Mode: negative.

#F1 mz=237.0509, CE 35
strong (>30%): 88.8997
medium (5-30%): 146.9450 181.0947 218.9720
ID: Reads as inorganic or metal-containing ion. RT = 706 s

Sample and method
Listed for the study as a whole: Petroselinum crispum, blank sample
Acquired on: LTQ-FT (Thermo Fisher Scientific)
Sample: organism: Petroselinum crispum; tissue: root; treatment: cultivation shelf grown, 15N labeled; cultivar: Paramount
Title: LC-MS analysis of parsley
